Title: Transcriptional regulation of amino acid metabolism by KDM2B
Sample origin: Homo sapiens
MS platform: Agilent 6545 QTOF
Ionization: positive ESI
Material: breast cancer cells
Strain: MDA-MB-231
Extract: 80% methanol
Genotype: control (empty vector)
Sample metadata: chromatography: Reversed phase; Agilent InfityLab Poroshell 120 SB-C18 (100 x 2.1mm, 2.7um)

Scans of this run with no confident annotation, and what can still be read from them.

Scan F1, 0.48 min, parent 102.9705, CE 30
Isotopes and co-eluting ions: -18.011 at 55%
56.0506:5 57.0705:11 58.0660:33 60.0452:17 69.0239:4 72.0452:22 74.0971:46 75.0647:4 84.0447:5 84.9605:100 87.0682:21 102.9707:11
Neutral losses: H2O to 84.9605.

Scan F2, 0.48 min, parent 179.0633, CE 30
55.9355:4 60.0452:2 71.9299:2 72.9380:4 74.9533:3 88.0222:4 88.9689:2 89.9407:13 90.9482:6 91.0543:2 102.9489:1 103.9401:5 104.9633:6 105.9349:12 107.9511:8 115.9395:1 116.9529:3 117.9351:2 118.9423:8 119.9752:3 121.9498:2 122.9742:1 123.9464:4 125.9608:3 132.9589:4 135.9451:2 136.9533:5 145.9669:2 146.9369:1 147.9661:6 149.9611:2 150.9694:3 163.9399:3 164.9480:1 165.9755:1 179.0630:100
Likely inorganic or metal-containing ion. Estimated probability 0.80.

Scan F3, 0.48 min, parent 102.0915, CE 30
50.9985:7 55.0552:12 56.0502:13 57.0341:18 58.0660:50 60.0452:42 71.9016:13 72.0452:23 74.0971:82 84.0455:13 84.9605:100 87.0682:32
Ion formula probably C5H12NO+. Estimated probability 0.84.
Fragment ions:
  55.0552: C4H7+ loss of CH5NO
  56.0502: C3H6N+ loss of C2H6O
  57.0341: C3H5O+ loss of C2H7N
  58.0660: C3H8N+ loss of C2H4O
  60.0452: C2H6NO+ loss of C3H6
  72.0452: C3H6NO+ loss of C2H6
  74.0971: C4H12N+ loss of CO

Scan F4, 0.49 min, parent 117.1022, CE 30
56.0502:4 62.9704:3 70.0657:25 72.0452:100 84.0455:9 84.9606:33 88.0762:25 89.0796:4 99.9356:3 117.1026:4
C5H13N2O+; most likely C5H12N2O as [M+H]+. No structure assigned. Estimated probability 0.90. The spectrum may be mixed.
Ranked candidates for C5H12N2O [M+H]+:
  Tetramethylurea, CN(C)C(=O)N(C)C: 0.39
  other: 0.61
Fragment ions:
  70.0657: C4H8N+ loss of CH5NO
  72.0452: C3H6NO+ loss of C2H7N
  88.0762: C4H10NO+ loss of CH3N
  117.1026: C5H13N2O+ precursor

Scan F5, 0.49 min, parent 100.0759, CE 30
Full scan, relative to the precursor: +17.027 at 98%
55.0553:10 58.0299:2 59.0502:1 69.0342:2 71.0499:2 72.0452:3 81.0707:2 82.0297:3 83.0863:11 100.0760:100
Neutral losses: C2H4 to 72.0452, CH5N to 69.0342, C3H6 to 58.0299, CH3NO to 55.0553. Fragments with one fitting formula: 72.0452 C3H6NO+, 71.0499 C4H7O+, 69.0342 C4H5O+.

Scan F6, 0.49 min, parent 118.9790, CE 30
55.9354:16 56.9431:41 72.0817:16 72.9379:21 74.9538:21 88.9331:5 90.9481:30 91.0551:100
Likely inorganic or metal-containing ion. Estimated probability 0.80.

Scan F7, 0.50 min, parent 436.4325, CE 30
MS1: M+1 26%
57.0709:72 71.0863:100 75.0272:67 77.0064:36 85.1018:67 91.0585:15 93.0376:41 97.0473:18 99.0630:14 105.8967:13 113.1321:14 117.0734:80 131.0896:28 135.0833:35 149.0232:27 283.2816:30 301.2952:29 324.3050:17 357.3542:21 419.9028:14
Fragments with one fitting formula: 85.1018 C6H13+, 71.0863 C5H11+.

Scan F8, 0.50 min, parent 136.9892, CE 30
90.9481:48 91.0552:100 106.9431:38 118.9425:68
Likely inorganic or metal-containing ion. Estimated probability 0.80.

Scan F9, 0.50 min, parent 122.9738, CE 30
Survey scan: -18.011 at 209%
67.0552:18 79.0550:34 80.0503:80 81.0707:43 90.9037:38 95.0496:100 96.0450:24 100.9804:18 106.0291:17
No annotation.

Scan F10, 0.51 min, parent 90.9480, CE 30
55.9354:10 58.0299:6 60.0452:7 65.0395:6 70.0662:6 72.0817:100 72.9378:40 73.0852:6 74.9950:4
Neutral losses: H2O to 72.9378.

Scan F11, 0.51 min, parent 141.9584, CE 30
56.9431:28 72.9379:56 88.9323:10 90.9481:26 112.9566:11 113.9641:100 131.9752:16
Likely inorganic or metal-containing ion. Estimated probability 0.80.

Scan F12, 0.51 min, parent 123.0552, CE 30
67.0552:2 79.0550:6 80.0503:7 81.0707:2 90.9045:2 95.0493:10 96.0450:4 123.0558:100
Ion formula C6H7N2O+; adduct and structure open.

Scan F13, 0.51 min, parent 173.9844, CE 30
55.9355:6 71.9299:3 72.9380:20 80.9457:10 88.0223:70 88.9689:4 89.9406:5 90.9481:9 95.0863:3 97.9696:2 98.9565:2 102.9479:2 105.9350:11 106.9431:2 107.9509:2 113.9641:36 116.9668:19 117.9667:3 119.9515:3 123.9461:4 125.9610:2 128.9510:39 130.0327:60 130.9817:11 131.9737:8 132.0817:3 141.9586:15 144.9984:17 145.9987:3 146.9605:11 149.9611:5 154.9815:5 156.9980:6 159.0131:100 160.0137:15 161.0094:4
Likely inorganic or metal-containing ion. A better scan would help confirm this. Estimated probability 0.78.

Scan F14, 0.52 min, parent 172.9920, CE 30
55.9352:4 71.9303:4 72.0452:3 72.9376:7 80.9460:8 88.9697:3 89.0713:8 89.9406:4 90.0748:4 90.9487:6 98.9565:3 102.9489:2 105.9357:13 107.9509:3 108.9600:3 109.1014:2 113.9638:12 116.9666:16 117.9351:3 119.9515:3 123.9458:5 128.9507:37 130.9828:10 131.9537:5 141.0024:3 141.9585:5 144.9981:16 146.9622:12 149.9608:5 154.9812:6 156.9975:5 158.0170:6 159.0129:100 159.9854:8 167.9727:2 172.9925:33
Likely inorganic or metal-containing ion. Estimated probability 0.80.

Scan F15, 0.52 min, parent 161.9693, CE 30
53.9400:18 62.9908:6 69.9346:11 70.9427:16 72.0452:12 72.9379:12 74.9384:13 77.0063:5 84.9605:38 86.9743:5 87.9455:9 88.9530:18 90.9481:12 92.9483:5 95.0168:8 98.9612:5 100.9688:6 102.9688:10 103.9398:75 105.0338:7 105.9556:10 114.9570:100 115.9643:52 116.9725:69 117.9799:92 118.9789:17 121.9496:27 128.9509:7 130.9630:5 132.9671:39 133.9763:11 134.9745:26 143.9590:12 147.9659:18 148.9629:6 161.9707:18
Likely inorganic or metal-containing ion. Estimated probability 0.80.

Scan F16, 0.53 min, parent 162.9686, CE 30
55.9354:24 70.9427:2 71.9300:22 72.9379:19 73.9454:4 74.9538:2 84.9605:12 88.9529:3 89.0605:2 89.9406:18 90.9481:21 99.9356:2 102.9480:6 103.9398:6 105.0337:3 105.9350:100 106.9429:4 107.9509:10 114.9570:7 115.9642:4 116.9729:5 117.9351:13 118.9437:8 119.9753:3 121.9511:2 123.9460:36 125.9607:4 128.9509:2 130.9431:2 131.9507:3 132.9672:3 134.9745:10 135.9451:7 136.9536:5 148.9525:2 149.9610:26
Likely inorganic or metal-containing ion. Estimated probability 0.80.
